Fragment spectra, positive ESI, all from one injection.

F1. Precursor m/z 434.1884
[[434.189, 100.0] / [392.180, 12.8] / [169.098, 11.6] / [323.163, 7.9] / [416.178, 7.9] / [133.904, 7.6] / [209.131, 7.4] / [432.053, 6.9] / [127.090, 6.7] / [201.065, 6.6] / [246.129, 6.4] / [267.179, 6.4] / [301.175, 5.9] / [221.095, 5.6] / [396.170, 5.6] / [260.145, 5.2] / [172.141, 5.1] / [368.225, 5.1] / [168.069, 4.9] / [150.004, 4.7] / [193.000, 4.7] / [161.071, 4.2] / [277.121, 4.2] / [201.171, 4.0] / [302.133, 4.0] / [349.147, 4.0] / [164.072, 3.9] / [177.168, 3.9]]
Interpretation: Tentative composition C25H28N3O2S+. A better scan would help confirm this. Retention 38 s.

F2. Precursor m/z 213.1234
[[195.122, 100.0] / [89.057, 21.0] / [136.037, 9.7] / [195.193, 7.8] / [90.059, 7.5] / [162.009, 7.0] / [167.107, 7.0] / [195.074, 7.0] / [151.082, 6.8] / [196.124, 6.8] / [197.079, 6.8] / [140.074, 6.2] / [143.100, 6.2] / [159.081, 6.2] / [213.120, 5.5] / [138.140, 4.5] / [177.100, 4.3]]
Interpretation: Tentative composition C10H17N2O3+. This spectrum alone may not be enough to confirm it. Much of the strong signal is not assigned to this ion. Retention 59 s.

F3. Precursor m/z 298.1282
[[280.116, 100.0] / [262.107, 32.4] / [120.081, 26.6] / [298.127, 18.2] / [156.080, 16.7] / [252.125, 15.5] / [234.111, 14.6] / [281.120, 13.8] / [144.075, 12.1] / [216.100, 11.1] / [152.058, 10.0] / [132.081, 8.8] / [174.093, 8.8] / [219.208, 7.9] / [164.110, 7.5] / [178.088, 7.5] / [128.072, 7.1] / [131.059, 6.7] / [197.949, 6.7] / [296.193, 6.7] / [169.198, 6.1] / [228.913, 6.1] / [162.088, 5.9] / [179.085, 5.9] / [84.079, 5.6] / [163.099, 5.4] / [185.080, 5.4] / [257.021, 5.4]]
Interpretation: Tentative composition C14H20NO6+. Retention 49 s.
Assigned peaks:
298.127: precursor
280.116: C14H18NO5+ loss of H2O
262.107: C14H16NO4+ loss of 2 H2O
234.111: C13H16NO3+ loss of CH2O2 + H2O
216.100: C13H14NO2+ loss of CH6O4
185.080: C9H13O4+
156.080: C11H10N+
132.081: C9H10N+
120.081: C8H10N+

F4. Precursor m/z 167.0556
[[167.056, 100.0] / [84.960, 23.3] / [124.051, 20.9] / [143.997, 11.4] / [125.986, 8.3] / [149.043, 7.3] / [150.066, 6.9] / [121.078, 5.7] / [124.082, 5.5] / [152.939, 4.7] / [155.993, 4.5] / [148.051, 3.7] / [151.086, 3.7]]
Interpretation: Tentative composition C6H7N4O2+. A better scan would help confirm this. Retention 36 s.

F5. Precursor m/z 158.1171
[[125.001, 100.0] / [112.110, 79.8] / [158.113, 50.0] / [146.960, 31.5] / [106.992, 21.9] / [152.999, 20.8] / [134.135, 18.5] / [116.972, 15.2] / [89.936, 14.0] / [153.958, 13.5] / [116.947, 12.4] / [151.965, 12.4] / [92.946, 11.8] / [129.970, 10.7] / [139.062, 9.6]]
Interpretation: Tentative composition C8H16NO2+. Retention 56 s.

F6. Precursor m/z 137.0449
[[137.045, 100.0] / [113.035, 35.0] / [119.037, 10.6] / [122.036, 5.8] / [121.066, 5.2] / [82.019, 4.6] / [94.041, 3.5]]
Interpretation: Composition C5H5N4O+; not identified further. A better scan would help confirm this. Retention 33 s.

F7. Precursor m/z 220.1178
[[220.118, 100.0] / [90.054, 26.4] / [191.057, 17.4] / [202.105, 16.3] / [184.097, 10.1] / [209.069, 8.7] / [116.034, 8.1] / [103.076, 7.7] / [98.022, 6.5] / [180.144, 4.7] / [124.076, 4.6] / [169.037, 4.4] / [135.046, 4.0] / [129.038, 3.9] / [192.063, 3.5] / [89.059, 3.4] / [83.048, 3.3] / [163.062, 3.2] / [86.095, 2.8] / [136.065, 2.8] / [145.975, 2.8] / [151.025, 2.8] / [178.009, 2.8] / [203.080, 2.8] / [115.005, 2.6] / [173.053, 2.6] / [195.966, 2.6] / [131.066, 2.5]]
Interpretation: Tentatively pantothenic acid, CC(C)(CO)C(O)C(=O)NCCC(=O)O (C9H17NO5, [M+H]+). Retention 55 s.

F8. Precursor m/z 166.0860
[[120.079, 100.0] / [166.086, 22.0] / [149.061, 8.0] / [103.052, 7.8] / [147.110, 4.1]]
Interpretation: Tentative composition C9H12NO2+. A better scan would help confirm this. Retention 39 s.

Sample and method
Organism or sample type: Homo sapiens
MS platform: maXis
Study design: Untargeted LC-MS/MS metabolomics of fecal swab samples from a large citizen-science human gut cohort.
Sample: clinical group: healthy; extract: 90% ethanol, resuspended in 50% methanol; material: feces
Dataset: AmericanGut3K dataset
